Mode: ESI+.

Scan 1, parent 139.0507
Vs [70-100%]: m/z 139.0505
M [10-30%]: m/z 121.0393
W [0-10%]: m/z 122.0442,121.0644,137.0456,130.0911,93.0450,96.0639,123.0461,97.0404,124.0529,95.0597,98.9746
Ion C6H7N2O2+, likely [M+H]+ of C6H6N2O2; structure open. A better scan would help confirm this. (p = 0.92). Retention time: 24 s.
Structure candidates for C6H6N2O2 [M+H]+, most likely first: 32% Urocanic acid, O=C(O)C=Cc1cnc[nH]1; 68% something else

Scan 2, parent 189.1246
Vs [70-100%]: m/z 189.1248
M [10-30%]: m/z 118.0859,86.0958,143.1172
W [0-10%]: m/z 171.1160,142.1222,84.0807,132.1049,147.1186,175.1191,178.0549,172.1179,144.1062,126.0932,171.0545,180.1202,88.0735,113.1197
Ion C8H17N2O3+, likely [M+H]+ of C8H16N2O3; structure open. Retention time: 25 s.

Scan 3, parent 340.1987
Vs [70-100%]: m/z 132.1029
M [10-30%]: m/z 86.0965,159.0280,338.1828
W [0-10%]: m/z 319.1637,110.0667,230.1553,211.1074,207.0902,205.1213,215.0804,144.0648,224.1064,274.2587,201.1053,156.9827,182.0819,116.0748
By mass alone: 86.0965 C5H12N+. Often a marker: 86.0965 (leucine or isoleucine immonium); isomers are possible. Retention time: 26 s.

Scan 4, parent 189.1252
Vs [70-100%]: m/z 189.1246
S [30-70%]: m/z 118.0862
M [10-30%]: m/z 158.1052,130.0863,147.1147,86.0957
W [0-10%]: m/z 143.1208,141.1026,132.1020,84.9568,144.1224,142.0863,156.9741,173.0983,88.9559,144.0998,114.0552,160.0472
Ion C8H17N2O3+, likely [M+H]+ of C8H16N2O3; structure open. (p = 0.80). Retention time: 27 s.

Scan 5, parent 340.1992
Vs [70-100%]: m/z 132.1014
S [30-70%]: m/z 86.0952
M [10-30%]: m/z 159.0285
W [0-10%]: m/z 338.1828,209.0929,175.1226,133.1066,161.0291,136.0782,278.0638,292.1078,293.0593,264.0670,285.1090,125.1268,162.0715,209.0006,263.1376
By mass alone: 86.0952 C5H12N+. Often a marker: 86.0952 (leucine or isoleucine immonium); isomers are possible. Retention time: 28 s.

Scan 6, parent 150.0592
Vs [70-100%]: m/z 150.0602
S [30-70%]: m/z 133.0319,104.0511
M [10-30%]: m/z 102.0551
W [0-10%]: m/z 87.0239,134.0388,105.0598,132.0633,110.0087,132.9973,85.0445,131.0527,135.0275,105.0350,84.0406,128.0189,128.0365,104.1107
Mass differences fit NH3 to 133.0319, CH4S to 102.0551. By mass alone: 102.0551 C4H8NO2+. Retention time: 29 s.

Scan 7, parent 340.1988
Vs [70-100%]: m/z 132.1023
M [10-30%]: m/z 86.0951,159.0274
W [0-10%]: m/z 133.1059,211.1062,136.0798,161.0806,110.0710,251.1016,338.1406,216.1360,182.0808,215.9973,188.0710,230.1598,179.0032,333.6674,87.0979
Candidate ion formulas, none certain: C14H30NO8+, score 0.26. By mass alone: 86.0951 C5H12N+. Often a marker: 86.0951 (leucine or isoleucine immonium); isomers are possible. Retention time: 29 s.

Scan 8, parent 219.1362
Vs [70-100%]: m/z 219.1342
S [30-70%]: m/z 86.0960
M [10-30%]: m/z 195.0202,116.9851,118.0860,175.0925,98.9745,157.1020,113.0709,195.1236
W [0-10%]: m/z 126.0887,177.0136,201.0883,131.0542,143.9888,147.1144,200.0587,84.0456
Ion formula C9H19N2O4+; adduct and structure open. A better scan would help confirm this. Retention time: 29 s.

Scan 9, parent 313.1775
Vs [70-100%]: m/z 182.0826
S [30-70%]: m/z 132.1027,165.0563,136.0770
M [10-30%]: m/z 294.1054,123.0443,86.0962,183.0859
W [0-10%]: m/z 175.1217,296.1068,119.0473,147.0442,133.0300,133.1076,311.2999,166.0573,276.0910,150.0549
Candidate ion formulas, none certain: C15H25N2O5+, score 0.41. By mass alone: 86.0962 C5H12N+. Retention time: 29 s.

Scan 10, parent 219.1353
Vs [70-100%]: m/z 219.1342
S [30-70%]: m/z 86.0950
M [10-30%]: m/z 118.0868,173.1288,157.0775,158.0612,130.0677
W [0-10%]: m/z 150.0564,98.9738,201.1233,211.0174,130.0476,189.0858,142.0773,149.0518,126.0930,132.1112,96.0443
Fragment formulas: 173.1288 C8H17N2O2+, 118.0868 C5H12NO2+, 86.0950 C5H12N+. Ion C9H19N2O4+, likely [M+H]+ of C9H18N2O4; structure open. Retention time: 30 s.

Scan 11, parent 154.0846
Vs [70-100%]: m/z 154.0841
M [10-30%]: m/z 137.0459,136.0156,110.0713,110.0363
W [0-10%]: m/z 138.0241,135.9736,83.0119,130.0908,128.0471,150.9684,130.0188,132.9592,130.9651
Tentative composition C6H13NNaO2+. A better scan would help confirm this. Retention time: 31 s.

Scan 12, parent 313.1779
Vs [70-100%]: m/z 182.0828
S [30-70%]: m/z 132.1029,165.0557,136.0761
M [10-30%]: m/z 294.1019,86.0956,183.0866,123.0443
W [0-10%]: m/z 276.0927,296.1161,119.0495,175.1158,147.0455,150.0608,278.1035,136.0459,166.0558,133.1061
Candidate ion formulas, none certain: C15H25N2O5+, score 0.27. By mass alone: 86.0956 C5H12N+. Often a marker: 86.0956 (leucine or isoleucine immonium); isomers are possible. Retention time: 31 s.

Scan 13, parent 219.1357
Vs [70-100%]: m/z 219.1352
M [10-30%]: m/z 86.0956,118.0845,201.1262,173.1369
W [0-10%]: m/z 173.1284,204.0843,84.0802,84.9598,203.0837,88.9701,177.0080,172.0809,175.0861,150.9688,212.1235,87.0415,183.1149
Tentative composition C9H19N2O4+. A better scan would help confirm this. Retention time: 31 s.

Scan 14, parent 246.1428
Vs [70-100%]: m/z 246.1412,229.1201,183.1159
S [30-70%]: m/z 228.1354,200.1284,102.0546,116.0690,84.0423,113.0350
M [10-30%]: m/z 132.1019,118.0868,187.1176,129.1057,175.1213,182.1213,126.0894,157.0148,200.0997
Mass differences fit C2H6O to 200.0997. By mass alone: 118.0868 C5H12NO2+, 102.0546 C4H8NO2+. Retention time: 31 s.

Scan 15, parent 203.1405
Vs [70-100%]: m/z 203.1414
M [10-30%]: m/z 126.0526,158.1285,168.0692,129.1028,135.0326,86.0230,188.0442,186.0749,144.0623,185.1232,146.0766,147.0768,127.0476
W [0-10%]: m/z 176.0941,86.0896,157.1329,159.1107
Mass differences fit CH2O2 to 157.1329, C4H8 to 147.0768. Retention time: 34 s.

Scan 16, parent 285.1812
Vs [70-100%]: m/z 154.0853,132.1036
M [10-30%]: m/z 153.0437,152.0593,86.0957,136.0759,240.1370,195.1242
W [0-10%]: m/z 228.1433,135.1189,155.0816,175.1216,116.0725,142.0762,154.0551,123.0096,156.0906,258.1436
Tentative composition C12H26N2NaO4+. A better scan would help confirm this. (p = 0.64). Retention time: 34 s.

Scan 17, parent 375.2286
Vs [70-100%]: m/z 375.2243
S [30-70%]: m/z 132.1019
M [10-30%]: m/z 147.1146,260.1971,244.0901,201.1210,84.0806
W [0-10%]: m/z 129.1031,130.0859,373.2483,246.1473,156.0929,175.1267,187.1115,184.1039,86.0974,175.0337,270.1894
Tentative composition C16H31N4O6+. A better scan would help confirm this. (p = 0.51). Retention time: 35 s.
Structure candidates for C16H30N4O6 [M+H]+, most likely first: 9% aspartylisoleucyllysine, CCC(C)C(NC(=O)C(N)CC(=O)O)C(=O)NC(CCCCN)C(=O)O; 3% aspartylleucyllysine, CC(C)CC(NC(=O)C(N)CC(=O)O)C(=O)NC(CCCCN)C(=O)O; 88% something else

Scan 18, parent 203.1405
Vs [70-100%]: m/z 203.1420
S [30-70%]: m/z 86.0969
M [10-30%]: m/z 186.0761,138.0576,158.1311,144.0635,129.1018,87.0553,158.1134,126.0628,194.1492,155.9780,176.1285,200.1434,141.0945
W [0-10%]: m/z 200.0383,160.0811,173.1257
Mass differences fit HCN to 176.1285. By mass alone: 87.0553 C3H7N2O+, 86.0969 C5H12N+. Often a marker: 86.0969 (leucine or isoleucine immonium); isomers are possible. Retention time: 36 s.

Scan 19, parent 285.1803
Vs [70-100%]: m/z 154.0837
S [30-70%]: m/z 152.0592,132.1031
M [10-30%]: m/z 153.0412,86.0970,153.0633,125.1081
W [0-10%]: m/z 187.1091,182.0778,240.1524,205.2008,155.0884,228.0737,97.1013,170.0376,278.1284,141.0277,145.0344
Fragments: 132.1031 C6H14NO2+, 125.1081 C7H13N2+, 86.0970 C5H12N+. Tentative composition C14H25N2O4+. (p = 0.66). Retention time: 36 s.

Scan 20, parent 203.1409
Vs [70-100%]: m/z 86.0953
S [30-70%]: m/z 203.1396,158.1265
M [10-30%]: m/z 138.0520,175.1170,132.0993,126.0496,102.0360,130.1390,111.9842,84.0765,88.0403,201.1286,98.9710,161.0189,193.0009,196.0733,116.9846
Ion formula C9H19N2O3+; adduct and structure open. A better scan would help confirm this. Some main peaks are unassigned, so the spectrum may be mixed. Retention time: 36 s.

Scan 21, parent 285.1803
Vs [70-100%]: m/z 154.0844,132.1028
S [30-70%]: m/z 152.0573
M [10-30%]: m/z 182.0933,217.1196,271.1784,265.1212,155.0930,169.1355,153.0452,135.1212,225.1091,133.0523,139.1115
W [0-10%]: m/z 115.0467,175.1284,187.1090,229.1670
Tentative composition C12H26N2NaO4+. A better scan would help confirm this. (p = 0.76). Retention time: 36 s.

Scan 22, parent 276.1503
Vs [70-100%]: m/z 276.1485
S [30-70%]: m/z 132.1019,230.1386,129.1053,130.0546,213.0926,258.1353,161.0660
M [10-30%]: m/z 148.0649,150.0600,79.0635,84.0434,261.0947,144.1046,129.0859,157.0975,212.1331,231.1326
Mass differences fit CH2O2 + H2O to 212.1331. Retention time: 37 s.

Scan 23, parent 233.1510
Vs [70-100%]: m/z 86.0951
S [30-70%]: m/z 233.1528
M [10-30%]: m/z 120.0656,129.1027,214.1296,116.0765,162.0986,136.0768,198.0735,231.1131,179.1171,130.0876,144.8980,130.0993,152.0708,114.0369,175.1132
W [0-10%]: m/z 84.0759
Candidate ion formulas, none certain: C10H21N2O4+, score 0.37. Mass differences fit 3 H2O to 179.1171. By mass alone: 130.0876 C6H12NO2+, 120.0656 C4H10NO3+, 86.0951 C5H12N+. Often a marker: 86.0951 (leucine or isoleucine immonium); isomers are possible. Retention time: 38 s.

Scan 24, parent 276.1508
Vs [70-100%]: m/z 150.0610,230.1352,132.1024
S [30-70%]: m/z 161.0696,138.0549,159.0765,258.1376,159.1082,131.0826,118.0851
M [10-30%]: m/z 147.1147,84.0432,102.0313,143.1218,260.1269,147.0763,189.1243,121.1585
Mass differences fit H2O to 258.1376. By mass alone: 118.0851 C5H12NO2+. Retention time: 39 s.

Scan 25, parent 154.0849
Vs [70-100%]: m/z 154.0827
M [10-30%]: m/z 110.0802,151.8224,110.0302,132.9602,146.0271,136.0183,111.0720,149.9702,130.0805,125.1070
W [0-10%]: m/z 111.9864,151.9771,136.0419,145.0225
Tentative composition C6H13NNaO2+. A better scan would help confirm this. Retention time: 39 s.

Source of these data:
Sample origin: Mus musculus
MS platform: maXis
Sample metadata: extract: ethanol-water (9:1); strain: C57Bl/6; time: 11 months; health: obese no IgA; genotype: Iga knockout; treatment: high-fat diet; method: reverse phase C18, ESI positive, maXis Impact HD; antibiotics: none; material: feces
Study: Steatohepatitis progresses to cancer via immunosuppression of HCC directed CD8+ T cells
